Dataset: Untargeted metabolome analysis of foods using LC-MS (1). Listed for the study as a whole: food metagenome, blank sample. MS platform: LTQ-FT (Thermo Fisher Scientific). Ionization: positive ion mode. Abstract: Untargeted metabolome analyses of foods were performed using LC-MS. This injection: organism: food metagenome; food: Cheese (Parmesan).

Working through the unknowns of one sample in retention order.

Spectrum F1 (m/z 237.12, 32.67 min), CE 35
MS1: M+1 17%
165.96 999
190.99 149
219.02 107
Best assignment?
Best ion formula, uncertain: C12H17N2O3+. The call may need more than this one scan.

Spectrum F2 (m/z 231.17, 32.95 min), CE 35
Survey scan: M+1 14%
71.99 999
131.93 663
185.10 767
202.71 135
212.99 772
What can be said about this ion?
Best ion formula, uncertain: C11H23N2O3+. The call may need more than this one scan.

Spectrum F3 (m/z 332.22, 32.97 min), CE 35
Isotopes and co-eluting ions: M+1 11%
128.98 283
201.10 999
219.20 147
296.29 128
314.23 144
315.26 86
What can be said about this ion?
Best ion formula, uncertain: C15H30N3O5+. The call may need more than this one scan.

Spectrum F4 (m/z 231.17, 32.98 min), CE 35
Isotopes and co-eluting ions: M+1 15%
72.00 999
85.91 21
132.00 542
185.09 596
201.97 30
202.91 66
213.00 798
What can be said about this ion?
Best ion formula, uncertain: C11H23N2O3+. The call may need more than this one scan.

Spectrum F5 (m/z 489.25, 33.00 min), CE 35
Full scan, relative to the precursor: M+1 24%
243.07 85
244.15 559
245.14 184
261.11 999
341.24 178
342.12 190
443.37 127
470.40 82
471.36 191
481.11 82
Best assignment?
Best ion formula, uncertain: C21H37N4O9+. The call may need more than this one scan.

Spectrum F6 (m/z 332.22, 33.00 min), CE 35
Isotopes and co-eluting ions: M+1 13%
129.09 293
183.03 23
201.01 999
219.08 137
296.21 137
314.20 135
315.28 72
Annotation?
Best ion formula, uncertain: C15H30N3O5+. The call may need more than this one scan.

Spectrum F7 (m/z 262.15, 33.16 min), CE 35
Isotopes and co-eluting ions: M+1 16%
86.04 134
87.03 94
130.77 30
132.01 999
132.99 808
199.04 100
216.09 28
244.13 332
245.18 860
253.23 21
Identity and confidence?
Best ion formula, uncertain: C12H24NO3S+. The call may need more than this one scan.

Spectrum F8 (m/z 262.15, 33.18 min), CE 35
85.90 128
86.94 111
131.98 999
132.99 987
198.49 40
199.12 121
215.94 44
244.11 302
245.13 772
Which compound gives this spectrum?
Best ion formula, uncertain: C12H24NO3S+. The call may need more than this one scan.

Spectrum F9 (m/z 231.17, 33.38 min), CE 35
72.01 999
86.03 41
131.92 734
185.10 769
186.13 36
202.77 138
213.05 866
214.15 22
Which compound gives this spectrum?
Best ion formula, uncertain: C11H23N2O3+. The call may need more than this one scan.

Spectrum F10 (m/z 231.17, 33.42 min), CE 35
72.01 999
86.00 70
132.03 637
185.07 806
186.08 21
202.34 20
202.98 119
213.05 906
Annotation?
Best ion formula, uncertain: C11H23N2O3+. The call may need more than this one scan.

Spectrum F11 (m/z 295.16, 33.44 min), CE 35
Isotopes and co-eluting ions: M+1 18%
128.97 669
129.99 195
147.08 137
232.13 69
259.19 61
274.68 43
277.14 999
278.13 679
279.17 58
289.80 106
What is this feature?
Best ion formula, uncertain: C15H23N2O4+. The call may need more than this one scan.

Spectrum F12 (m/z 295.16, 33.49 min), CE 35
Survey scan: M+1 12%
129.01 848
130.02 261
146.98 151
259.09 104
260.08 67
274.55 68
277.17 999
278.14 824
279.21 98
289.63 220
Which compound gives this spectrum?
Best ion formula, uncertain: C15H23N2O4+. The call may need more than this one scan.

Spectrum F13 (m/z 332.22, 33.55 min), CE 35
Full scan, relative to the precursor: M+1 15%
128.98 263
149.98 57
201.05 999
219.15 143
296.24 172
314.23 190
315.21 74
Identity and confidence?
Best ion formula, uncertain: C15H30N3O5+. The call may need more than this one scan.

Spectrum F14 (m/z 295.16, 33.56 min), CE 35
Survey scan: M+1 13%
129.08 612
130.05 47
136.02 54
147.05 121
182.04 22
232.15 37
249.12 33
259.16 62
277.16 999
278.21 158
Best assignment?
Best ion formula, uncertain: C15H23N2O4+. The call may need more than this one scan.

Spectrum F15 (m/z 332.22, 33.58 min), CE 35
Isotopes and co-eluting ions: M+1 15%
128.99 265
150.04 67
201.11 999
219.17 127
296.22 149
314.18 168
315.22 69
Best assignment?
Ion C15H30N3O5+, likely [M+H]+ of C15H29N3O5; structure open. The call may need more than this one scan.
